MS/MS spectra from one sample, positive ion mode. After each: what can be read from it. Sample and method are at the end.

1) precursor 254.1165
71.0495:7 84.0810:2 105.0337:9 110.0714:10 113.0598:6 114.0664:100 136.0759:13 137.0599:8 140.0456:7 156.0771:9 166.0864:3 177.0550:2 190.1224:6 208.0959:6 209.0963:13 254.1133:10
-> Neutral losses: CH3NO to 209.0963. Fragments with one fitting formula: 136.0759 C8H10NO+, 113.0598 C6H9O2+, 110.0714 C5H8N3+, 71.0495 C4H7O+. Observed at 90 s.

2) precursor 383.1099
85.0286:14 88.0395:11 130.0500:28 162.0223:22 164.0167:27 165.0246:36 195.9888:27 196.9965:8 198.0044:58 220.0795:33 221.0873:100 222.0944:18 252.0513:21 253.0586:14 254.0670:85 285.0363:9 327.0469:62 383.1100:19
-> Neutral losses: C4H8 to 327.0469, C5H7NO3 to 254.0670. Fragments with one fitting formula: 130.0500 C5H8NO3+, 88.0395 C3H6NO2+, 85.0286 C4H5O2+. Candidate ion formulas, none certain: C17H23N2O4S2+ (score 0.45, explains 100%). Observed at 219 s.

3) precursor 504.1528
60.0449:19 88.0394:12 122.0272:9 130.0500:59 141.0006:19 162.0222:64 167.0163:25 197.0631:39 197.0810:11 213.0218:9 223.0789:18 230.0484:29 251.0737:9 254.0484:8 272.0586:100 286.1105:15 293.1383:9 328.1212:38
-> Probably not a sample metabolite as such: calcium adduct ion, CaC17H35NO11Cl+. Observed at 174 s.

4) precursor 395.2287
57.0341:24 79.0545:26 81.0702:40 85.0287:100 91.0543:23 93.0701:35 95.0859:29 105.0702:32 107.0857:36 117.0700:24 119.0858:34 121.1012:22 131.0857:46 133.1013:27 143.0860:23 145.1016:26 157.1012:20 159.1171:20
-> Fragments with one fitting formula: 159.1171 C12H15+, 157.1012 C12H13+, 145.1016 C11H13+, 143.0860 C11H11+, 133.1013 C10H13+, 131.0857 C10H11+, 121.1012 C9H13+, 119.0858 C9H11+, 117.0700 C9H9+, 107.0857 C8H11+, 105.0702 C8H9+, 95.0859 C7H11+, 93.0701 C7H9+, 91.0543 C7H7+, 85.0287 C4H5O2+, 81.0702 C6H9+, 79.0545 C6H7+, 57.0341 C3H5O+. Possible markers: 91.0543 (benzyl or tropylium). Observed at 297 s.

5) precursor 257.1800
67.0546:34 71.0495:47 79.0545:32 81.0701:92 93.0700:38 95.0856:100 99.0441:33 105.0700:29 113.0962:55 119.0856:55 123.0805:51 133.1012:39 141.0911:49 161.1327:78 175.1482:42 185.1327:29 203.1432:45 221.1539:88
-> Fragments with one fitting formula: 95.0856 C7H11+, 93.0700 C7H9+, 81.0701 C6H9+, 79.0545 C6H7+, 67.0546 C5H7+. Observed at 175 s.

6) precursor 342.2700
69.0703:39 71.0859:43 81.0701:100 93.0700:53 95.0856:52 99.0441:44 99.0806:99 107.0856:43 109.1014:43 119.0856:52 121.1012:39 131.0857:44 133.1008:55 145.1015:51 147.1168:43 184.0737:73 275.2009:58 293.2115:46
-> Fragments with one fitting formula: 133.1008 C10H13+, 131.0857 C10H11+, 121.1012 C9H13+, 119.0856 C9H11+, 109.1014 C8H13+, 107.0856 C8H11+, 99.0806 C6H11O+, 99.0441 C5H7O2+, 95.0856 C7H11+, 93.0700 C7H9+, 81.0701 C6H9+, 71.0859 C5H11+, 69.0703 C5H9+. Observed at 315 s.

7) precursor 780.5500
57.0341:17[C3H5O+] 59.0497:91[C3H7O+] 87.0442:100[C4H7O2+] 99.0806:3 115.0754:3 117.0913:17[C6H13O2+] 146.9819:17[C2H5NaO4P+] 175.1335:5[C9H19O3+] 233.1735:3 383.3769:2 518.1081:2 552.6880:2 646.7806:2 707.6484:2
-> Probably PC 34:2, C42H80NO8P, as [M+Na]+. This ion alone may not settle the call. Observed at 375 s.

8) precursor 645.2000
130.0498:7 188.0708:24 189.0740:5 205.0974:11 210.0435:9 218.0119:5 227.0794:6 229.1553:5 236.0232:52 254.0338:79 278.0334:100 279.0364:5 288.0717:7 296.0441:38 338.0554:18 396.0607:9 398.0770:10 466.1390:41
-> Fragments with one fitting formula: 130.0498 C5H8NO3+. Observed at 74 s.

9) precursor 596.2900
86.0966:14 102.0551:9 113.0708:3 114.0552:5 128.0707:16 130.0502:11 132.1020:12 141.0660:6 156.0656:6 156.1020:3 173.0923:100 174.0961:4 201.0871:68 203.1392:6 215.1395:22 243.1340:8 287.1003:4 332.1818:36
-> Fragments with one fitting formula: 173.0923 C7H13N2O3+, 141.0660 C6H9N2O2+, 130.0502 C5H8NO3+, 128.0707 C6H10NO2+, 102.0551 C4H8NO2+, 86.0966 C5H12N+. Observed at 90 s.

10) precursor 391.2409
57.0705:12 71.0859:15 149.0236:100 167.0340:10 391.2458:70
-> Fragments with one fitting formula: 71.0859 C5H11+, 57.0705 C4H9+. Observed at 324 s.

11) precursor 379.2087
69.0703:5[C5H9+] 81.0700:8[C6H9+] 93.0700:6[C7H9+] 95.0859:6[C7H11+] 107.0854:5[C8H11+] 109.1012:5[C8H13+] 115.0365:13[C3H8NaO3+] 119.0852:5[C9H11+] 133.1013:6[C10H13+] 161.0124:4 287.1616:41[C16H24NaO3+ loss of C3H8O3] 288.1649:5 299.1617:16 325.2167:5 343.2276:5 361.1992:5[C19H30NaO5+ loss of H2O] 361.2387:7 379.2090:100[precursor]
-> Ion formula probably C19H32NaO6+. Observed at 263 s.

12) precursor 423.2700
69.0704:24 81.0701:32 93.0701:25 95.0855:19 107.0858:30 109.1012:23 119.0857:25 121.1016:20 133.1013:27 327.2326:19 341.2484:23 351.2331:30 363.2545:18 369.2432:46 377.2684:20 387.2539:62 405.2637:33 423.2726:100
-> Fragments with one fitting formula: 133.1013 C10H13+, 121.1016 C9H13+, 119.0857 C9H11+, 109.1012 C8H13+, 107.0858 C8H11+, 95.0855 C7H11+, 93.0701 C7H9+, 81.0701 C6H9+, 69.0704 C5H9+. Observed at 299 s.

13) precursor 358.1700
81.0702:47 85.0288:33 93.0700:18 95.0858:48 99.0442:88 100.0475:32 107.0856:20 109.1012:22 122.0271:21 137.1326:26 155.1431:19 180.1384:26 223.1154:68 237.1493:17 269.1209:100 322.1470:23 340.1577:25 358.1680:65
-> Fragments with one fitting formula: 137.1326 C10H17+, 109.1012 C8H13+, 107.0856 C8H11+, 99.0442 C5H7O2+, 95.0858 C7H11+, 93.0700 C7H9+, 85.0288 C4H5O2+, 81.0702 C6H9+. Candidate ion formulas, none certain: C17H28NO5S+ (score 0.49, explains 91%). Observed at 288 s.

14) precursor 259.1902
67.0548:24[C5H7+] 69.0704:27[C5H9+] 79.0544:22[C6H7+] 81.0702:35[C6H9+] 93.0702:50[C7H9+] 95.0857:50[C7H11+] 107.0856:42[C8H11+] 109.1015:26[C8H13+] 121.0648:25[C8H9O+] 121.1013:43[C9H13+] 135.0808:37[C9H11O+] 153.0913:31 163.1484:85[C12H19+ loss of C2H8O4] 177.1643:29[C13H21+ loss of CH6O4] 187.1485:46[C14H19+ loss of H8O4] 205.1590:56[C14H21O+ loss of 3 H2O] 223.1698:100[C14H23O2+ loss of 2 H2O] 240.2691:34
-> A weak lead: FA 14:1;O2, C14H26O4, [M+H]+. Observed at 279 s.

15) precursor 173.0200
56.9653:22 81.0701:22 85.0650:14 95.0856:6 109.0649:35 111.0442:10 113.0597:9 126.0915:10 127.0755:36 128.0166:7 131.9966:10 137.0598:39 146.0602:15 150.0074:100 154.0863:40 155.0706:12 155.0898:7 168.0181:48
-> Unassigned. Observed at 76 s.

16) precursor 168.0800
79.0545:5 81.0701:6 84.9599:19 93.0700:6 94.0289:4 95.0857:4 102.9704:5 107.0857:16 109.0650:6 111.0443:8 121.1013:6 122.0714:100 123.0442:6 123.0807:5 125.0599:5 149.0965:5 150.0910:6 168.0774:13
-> Fragments with one fitting formula: 125.0599 C7H9O2+, 123.0442 C7H7O2+, 111.0443 C6H7O2+, 109.0650 C7H9O+, 107.0857 C8H11+, 93.0700 C7H9+. Observed at 53 s.

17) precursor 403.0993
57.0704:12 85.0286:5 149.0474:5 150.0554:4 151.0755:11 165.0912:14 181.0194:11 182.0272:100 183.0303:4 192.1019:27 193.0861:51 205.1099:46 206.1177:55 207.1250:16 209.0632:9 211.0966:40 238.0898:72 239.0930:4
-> Fragments with one fitting formula: 57.0704 C4H9+. Candidate ion formulas, none certain: C16H23N2O6S2+ (score 0.31, explains 100%); C19H20ClN4O2S+ (score 0.14, explains 98%). Observed at 170 s.

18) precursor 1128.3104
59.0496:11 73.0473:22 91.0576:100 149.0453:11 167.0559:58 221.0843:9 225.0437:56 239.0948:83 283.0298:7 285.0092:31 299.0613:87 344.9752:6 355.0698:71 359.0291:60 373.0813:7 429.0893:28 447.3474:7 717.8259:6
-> Likely siloxane background ion. Observed at 369 s.

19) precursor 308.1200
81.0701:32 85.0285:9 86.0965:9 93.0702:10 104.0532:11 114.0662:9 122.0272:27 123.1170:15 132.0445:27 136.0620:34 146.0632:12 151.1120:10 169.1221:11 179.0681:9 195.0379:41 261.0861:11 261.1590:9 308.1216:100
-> Fragments with one fitting formula: 114.0662 C4H8N3O+, 93.0702 C7H9+, 86.0965 C5H12N+, 85.0285 C4H5O2+, 81.0701 C6H9+. Possible markers: 86.0965 (leucine or isoleucine immonium). Observed at 51 s.

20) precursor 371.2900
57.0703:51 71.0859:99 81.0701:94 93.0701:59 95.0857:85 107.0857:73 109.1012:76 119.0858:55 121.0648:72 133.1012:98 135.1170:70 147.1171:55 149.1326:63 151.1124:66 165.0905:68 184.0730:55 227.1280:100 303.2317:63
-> Candidate ion formulas, none certain: C20H39N2O4+ (score 0.82, explains 100%). The first would be C20H38N2O4 as [M+H]+. Assuming C20H39N2O4+: fragment formulas: 227.1280 C12H19O4+, 165.0905 C10H13O2+, 151.1124 C10H15O+, 149.1326 C11H17+, 147.1171 C11H15+, 135.1170 C10H15+, 133.1012 C10H13+, 121.0648 C8H9O+, 119.0858 C9H11+, 109.1012 C8H13+, 107.0857 C8H11+, 95.0857 C7H11+, 93.0701 C7H9+, 81.0701 C6H9+, 71.0859 C5H11+, 57.0703 C4H9+. Observed at 323 s.

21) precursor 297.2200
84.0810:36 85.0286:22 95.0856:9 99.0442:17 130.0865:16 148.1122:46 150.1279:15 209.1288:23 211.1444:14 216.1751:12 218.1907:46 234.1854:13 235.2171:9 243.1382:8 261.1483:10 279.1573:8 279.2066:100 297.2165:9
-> Fragments with one fitting formula: 95.0856 C7H11+, 85.0286 C4H5O2+, 84.0810 C5H10N+. Possible markers: 84.0810 (lysine or pipecolate immonium). Observed at 177 s.

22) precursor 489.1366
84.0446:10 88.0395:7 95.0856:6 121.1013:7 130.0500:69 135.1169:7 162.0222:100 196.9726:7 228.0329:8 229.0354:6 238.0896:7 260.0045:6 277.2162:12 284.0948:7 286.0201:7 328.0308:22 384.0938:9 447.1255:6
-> Fragments with one fitting formula: 135.1169 C10H15+, 130.0500 C5H8NO3+, 121.1013 C9H13+, 95.0856 C7H11+, 88.0395 C3H6NO2+, 84.0446 C4H6NO+. Observed at 187 s.

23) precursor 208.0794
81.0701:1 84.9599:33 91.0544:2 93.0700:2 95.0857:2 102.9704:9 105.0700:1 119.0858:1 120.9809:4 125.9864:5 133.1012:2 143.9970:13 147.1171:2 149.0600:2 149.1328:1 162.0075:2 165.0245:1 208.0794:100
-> Fragments with one fitting formula: 133.1012 C10H13+. Observed at 259 s.

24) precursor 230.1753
67.0546:3 69.0703:5[C5H9+] 81.0702:6[C6H9+] 83.0858:3 93.0701:4 95.0856:6[C7H11+] 105.0701:3 107.0857:4 119.0854:4 121.1012:5[C9H13+] 133.1013:3 135.1170:4 142.1593:100[C9H20N+ loss of C3H4O3] 143.1628:3 147.1170:8[C11H15+ loss of CH9NO3] 163.1123:4 184.1698:16[C11H22NO+ loss of CH2O2] 188.1647:13[C10H22NO2+ loss of C2H2O]
-> [M+H]+ of C12H23NO3, probably 2-acetamidodecanoic acid, CCCCCCCCC(NC(C)=O)C(=O)O. Class: Carboxylic acids and derivatives. Observed at 251 s.
Possible structures for C12H23NO3 [M+H]+ (probability): 2-acetamidodecanoic acid, CCCCCCCCC(NC(C)=O)C(=O)O 71%; something else 29%

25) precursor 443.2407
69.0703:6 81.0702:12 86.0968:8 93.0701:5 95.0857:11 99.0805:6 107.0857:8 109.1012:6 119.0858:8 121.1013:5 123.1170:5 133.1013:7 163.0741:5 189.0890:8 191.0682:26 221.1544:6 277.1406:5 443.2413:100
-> Fragments with one fitting formula: 133.1013 C10H13+, 123.1170 C9H15+, 121.1013 C9H13+, 119.0858 C9H11+, 109.1012 C8H13+, 107.0857 C8H11+, 99.0805 C6H11O+, 95.0857 C7H11+, 93.0701 C7H9+, 86.0968 C5H12N+, 81.0702 C6H9+, 69.0703 C5H9+. Possible markers: 86.0968 (leucine or isoleucine immonium). Observed at 264 s.

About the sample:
Source: Homo sapiens
Mass spectrometer: Q Exactive
Clinical group: healthy
Method: C18 positive ESI, Q Exactive
Material: urine
Extract: methanol
Dataset: Amerindians UrbanizationGradient
Repository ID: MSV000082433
